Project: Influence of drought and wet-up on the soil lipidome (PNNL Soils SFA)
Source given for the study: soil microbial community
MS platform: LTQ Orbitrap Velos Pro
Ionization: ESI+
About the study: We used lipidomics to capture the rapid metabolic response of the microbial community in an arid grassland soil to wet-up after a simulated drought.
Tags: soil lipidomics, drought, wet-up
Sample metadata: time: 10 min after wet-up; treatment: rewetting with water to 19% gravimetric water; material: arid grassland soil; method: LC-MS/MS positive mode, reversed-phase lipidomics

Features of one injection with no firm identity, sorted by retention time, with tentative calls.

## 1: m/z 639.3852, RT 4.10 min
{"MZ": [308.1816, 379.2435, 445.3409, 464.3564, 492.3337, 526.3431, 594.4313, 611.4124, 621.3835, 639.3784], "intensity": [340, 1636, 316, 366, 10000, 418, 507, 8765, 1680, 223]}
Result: Ion formula probably C34H51N6O6+. A better scan would help confirm this. (p = 0.81).
Assigned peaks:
- 379.2435: C18H31N6O3+
- 639.3784: precursor

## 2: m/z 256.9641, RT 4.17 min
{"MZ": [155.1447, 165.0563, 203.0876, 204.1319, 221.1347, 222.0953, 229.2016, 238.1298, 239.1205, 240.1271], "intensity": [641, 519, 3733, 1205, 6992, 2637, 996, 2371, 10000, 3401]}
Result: Likely inorganic or metal-containing ion. A better scan would help confirm this. (p = 0.78)

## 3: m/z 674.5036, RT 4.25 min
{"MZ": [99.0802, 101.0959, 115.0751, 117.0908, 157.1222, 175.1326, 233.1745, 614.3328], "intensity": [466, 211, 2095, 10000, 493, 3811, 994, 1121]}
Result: [M+NH4]+ of C33H68O12, probably PPG (11), CC(O)COC(C)COC(C)COC(C)COC(C)COC(C)COC(C)COC(C)COC(C)COC(C)COC(C)CO. (p = 0.71).
Assigned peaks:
- 99.0802: C6H11O+
- 115.0751: C6H11O2+
- 117.0908: C6H13O2+
- 157.1222: C9H17O2+
- 175.1326: C9H19O3+
- 233.1745: C12H25O4+
Candidates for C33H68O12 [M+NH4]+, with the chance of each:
- PPG (11), CC(O)COC(C)COC(C)COC(C)COC(C)COC(C)COC(C)COC(C)COC(C)COC(C)COC(C)CO, p=0.71
- other, p=0.29

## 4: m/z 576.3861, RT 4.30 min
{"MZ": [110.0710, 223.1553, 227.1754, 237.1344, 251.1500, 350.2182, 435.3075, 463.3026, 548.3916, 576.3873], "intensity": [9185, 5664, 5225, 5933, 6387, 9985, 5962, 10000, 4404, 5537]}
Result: C29H50N7O5+; most likely C29H49N7O5 as [M+H]+. No structure assigned. Likely class: Carboxylic acids and derivatives. (p = 0.88).
Assigned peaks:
- 110.0710: C5H8N3+
- 223.1553: C11H19N4O+
- 227.1754: C12H23N2O2+
- 237.1344: C11H17N4O2+
- 251.1500: C12H19N4O2+
- 350.2182: C17H28N5O3+
- 463.3026: C23H39N6O4+
- 548.3916: C28H50N7O4+
- 576.3873: precursor

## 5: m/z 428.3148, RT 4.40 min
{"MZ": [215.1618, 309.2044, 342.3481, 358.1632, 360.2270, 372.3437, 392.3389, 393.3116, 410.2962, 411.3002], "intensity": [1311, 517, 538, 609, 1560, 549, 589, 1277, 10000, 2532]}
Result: Ion formula probably C27H42NO3+. A better scan would help confirm this. Some main peaks are unassigned, so the spectrum may be mixed.

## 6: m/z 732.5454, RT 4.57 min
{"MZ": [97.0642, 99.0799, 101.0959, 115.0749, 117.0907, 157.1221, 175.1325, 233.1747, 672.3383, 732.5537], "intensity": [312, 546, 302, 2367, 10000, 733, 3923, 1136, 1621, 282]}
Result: [M+NH4]+ of C36H74O13, probably PPG (12), CC(O)COC(C)COC(C)COC(C)COC(C)COC(C)COC(C)COC(C)COC(C)COC(C)COC(C)COC(C)CO. Likely class: Organooxygen compounds. (p = 0.89).
Assigned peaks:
- 99.0799: C6H11O+
- 115.0749: C6H11O2+
- 117.0907: C6H13O2+
- 157.1221: C9H17O2+
- 175.1325: C9H19O3+
- 233.1747: C12H25O4+
- 732.5537: precursor
Candidates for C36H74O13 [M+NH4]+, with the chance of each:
- PPG (12), CC(O)COC(C)COC(C)COC(C)COC(C)COC(C)COC(C)COC(C)COC(C)COC(C)COC(C)COC(C)CO, p=0.89
- other, p=0.11

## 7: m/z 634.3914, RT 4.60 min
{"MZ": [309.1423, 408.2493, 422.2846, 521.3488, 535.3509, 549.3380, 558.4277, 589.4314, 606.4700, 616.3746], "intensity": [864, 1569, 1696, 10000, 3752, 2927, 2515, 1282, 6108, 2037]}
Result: Ion formula probably C31H52N7O7+. A better scan would help confirm this.

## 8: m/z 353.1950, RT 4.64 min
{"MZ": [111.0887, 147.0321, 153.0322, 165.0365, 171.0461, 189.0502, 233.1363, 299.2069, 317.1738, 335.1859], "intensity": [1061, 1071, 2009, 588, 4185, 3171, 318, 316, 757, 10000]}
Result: C19H29O6+; most likely C19H28O6 as [M+H]+. No structure assigned. A better scan would help confirm this. (p = 0.91).
Assigned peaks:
- 317.1738: C19H25O4+
- 335.1859: C19H27O5+

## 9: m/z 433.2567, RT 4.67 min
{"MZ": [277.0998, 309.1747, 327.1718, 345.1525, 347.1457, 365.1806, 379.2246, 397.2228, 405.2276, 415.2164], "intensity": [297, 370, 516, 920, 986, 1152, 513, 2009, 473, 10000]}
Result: The ion is C25H37O6+. A better scan would help confirm this. Some main peaks are unassigned, so the spectrum may be mixed.

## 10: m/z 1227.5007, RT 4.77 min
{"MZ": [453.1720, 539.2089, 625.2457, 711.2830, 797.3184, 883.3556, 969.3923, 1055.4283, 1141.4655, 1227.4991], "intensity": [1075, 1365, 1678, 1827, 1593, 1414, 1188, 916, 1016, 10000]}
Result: Ion formula probably C56H84NaO28+. Another ion of the same compound would help confirm this. (p = 0.68).
Assigned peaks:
- 453.1720: C20H30NaO10+
- 1227.4991: precursor

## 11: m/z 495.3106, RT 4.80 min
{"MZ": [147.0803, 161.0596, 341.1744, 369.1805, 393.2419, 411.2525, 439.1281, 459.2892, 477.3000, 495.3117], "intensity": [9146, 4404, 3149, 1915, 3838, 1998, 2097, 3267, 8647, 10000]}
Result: Neutral losses: H2O to 477.3000, 2 H2O to 459.2892. Tentative formulas, best first: C31H43O5+ (87% of fragment height). If C31H43O5+: main product ions: 477.3000 C31H41O4+, 459.2892 C31H39O3+, 411.2525 C26H35O4+, 393.2419 C26H33O3+, 341.1744 C21H25O4+, 161.0596 C10H9O2+, 147.0803 C10H11O+.

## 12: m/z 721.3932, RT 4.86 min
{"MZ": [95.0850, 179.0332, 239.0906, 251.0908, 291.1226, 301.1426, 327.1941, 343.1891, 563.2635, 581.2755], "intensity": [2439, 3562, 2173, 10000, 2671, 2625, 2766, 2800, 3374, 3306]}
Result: Ion formula probably C43H53N4O6+. A better scan would help confirm this. (p = 0.77).
Assigned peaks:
- 95.0850: C7H11+
- 179.0332: C9H7O4+
- 239.0906: C12H15O5+
- 251.0908: C13H15O5+
- 301.1426: C18H21O4+
- 327.1941: C21H27O3+
- 343.1891: C21H27O4+
- 563.2635: C34H35N4O4+
- 581.2755: C34H37N4O5+

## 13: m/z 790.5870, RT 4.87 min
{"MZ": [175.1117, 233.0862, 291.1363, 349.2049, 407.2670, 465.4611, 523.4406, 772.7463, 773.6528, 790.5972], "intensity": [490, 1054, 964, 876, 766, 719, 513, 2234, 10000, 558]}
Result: The ion is C39H84NO14+. A better scan would help confirm this. Some main peaks are unassigned, so the spectrum may be mixed.

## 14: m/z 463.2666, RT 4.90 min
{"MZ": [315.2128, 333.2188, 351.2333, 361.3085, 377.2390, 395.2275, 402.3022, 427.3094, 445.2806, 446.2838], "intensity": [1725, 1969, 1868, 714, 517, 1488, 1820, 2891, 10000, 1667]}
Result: The ion is C26H39O7+. A better scan would help confirm this. Some main peaks are unassigned, so the spectrum may be mixed.

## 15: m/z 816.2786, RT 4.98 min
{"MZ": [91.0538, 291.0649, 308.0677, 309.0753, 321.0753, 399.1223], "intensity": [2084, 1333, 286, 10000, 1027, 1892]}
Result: Ion formula probably C50H42NO10+. (p = 0.67).
Assigned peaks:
- 91.0538: C7H7+
- 291.0649: C18H11O4+
- 309.0753: C18H13O5+
- 321.0753: C19H13O5+
- 399.1223: C25H19O5+
Candidates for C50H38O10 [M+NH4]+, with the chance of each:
- O=C(Cc1ccccc1)Oc1c(OC(=O)Cc2ccccc2)c(-c2ccc(O)cc2)c(OC(=O)Cc2ccccc2)c(OC(=O)Cc2ccccc2)c1-c1ccc(O)cc1, p=0.45
- other, p=0.55

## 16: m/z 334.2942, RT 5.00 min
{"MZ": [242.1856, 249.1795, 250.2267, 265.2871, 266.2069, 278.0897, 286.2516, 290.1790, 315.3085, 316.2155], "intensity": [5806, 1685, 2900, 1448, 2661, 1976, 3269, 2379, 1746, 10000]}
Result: Ion formula probably C18H40NO4+. A better scan would help confirm this. Some main peaks are unassigned, so the spectrum may be mixed.

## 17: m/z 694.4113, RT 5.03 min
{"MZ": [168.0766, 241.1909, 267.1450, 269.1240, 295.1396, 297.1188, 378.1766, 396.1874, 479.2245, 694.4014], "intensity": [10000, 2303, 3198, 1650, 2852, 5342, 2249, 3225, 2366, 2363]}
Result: Ion formula probably C33H56N7O9+. (p = 0.51).
Assigned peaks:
- 168.0766: C7H10N3O2+
- 241.1909: C13H25N2O2+
- 267.1450: C12H19N4O3+
- 269.1240: C11H17N4O4+
- 295.1396: C13H19N4O4+
- 297.1188: C12H17N4O5+
- 396.1874: C17H26N5O6+

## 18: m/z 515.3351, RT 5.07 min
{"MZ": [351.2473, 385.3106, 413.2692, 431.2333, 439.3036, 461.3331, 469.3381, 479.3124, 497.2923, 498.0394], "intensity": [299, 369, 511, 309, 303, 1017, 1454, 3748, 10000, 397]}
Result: The ion is C31H47O6+. A better scan would help confirm this. Some main peaks are unassigned, so the spectrum may be mixed.

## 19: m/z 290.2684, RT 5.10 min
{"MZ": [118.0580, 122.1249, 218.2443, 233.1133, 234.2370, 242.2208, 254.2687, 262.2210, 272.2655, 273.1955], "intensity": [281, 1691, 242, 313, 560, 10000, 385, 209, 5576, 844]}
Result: The ion is C16H36NO3+. A better scan would help confirm this. Some main peaks are unassigned, so the spectrum may be mixed.

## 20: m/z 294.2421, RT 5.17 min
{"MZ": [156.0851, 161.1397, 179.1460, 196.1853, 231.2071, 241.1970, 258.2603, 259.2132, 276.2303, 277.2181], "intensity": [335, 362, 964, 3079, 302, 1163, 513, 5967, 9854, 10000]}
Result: The ion is C18H32NO2+.

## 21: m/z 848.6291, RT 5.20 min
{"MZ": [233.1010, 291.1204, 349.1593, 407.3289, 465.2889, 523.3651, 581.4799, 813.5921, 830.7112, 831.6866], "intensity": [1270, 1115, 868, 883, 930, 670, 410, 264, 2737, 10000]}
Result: The ion is C42H90NO15+. A better scan would help confirm this. Some main peaks are unassigned, so the spectrum may be mixed.

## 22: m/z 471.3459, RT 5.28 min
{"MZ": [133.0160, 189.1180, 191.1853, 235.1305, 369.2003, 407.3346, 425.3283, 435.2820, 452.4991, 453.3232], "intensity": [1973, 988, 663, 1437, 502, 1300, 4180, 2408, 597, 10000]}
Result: Ion formula probably C30H47O4+. Some main peaks are unassigned, so the spectrum may be mixed.

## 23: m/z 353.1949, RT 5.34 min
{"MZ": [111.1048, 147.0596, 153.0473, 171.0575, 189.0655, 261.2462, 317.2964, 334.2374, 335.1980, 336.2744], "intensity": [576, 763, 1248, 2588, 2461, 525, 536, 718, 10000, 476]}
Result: The ion is C19H29O6+. A better scan would help confirm this. Some main peaks are unassigned, so the spectrum may be mixed.

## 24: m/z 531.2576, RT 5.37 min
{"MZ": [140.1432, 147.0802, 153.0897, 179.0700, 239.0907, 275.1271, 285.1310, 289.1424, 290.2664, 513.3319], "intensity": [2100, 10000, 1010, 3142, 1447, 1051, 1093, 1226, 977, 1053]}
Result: Fragments with one fitting formula: 140.1432 C9H18N+.

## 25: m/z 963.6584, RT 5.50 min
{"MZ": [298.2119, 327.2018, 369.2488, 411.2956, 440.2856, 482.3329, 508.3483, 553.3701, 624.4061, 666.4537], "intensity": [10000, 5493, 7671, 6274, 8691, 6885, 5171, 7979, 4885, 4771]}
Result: Ion formula probably C48H87N10O10+. Another ion of the same compound would help confirm this. (p = 0.75).
Assigned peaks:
- 298.2119: C15H28N3O3+
- 624.4061: C30H54N7O7+

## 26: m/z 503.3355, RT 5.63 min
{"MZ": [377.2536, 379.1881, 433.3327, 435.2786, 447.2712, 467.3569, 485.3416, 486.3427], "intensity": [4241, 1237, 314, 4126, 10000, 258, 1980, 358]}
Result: The ion is C30H47O6+. A better scan would help confirm this. Some main peaks are unassigned, so the spectrum may be mixed.

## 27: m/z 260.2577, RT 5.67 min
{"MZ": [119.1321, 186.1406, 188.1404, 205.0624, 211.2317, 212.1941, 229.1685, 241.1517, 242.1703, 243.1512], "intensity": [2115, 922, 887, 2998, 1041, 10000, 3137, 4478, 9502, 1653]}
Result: Ion formula probably C15H34NO2+. Some main peaks are unassigned, so the spectrum may be mixed.

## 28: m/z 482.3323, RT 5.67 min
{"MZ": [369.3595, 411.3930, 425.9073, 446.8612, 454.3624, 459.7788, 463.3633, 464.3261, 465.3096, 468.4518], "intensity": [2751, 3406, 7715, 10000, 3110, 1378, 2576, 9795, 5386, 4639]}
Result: The ion is C24H44N5O5+. A better scan would help confirm this. Some main peaks are unassigned, so the spectrum may be mixed.

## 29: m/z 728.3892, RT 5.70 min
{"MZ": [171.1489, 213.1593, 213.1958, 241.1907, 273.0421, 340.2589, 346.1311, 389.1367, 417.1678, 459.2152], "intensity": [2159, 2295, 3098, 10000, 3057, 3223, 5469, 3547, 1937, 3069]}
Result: Fragments with one fitting formula: 171.1489 C9H19N2O+.

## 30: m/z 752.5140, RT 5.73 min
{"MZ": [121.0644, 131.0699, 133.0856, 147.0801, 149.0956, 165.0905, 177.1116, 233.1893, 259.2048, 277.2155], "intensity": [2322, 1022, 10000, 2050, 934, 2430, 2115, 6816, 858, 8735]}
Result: [M+NH4]+ of C38H70O13; a weak lead is CC(C)(C)CC(C)(C)c1ccc(OCCOCCOCCOCCOCCOCCOCCOCCOCCOCCOCCOCCO)cc1 or something close to it. (p = 0.51).
Assigned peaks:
- 121.0644: C8H9O+
- 131.0699: C6H11O3+
- 133.0856: C6H13O3+
- 147.0801: C10H11O+
- 149.0956: C10H13O+
- 165.0905: C10H13O2+
- 177.1116: C8H17O4+
- 233.1893: C16H25O+
- 259.2048: C18H27O+
- 277.2155: C18H29O2+
Candidates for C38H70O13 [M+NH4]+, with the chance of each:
- CC(C)(C)CC(C)(C)c1ccc(OCCOCCOCCOCCOCCOCCOCCOCCOCCOCCOCCOCCO)cc1, p=0.42
- CCCCCCCCc1ccc(OCCOCCOCCOCCOCCOCCOCCOCCOCCOCCOCCOCCO)cc1, p=0.17
- other, p=0.41

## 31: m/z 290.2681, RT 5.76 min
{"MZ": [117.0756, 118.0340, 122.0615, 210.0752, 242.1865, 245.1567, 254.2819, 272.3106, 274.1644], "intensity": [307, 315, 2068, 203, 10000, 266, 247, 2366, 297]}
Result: Ion formula probably C16H36NO3+. A better scan would help confirm this. Some main peaks are unassigned, so the spectrum may be mixed.

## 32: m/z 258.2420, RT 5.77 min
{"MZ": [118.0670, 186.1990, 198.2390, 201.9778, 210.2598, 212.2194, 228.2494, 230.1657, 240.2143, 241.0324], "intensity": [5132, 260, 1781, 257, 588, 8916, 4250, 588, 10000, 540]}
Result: The ion is C15H32NO2+. Some main peaks are unassigned, so the spectrum may be mixed.

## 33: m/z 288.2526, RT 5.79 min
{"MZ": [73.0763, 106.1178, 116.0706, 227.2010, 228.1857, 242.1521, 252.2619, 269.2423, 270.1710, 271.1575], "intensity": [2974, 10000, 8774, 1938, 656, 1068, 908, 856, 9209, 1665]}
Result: C16H34NO3+; most likely C16H33NO3 as [M+H]+. No structure assigned. Some main peaks are unassigned, so the spectrum may be mixed.

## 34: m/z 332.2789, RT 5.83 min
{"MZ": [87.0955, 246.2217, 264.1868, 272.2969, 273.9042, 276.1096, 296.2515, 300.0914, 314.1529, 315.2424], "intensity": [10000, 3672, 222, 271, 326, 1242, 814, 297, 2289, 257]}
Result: Ion formula probably C18H38NO4+. A better scan would help confirm this. Some main peaks are unassigned, so the spectrum may be mixed.
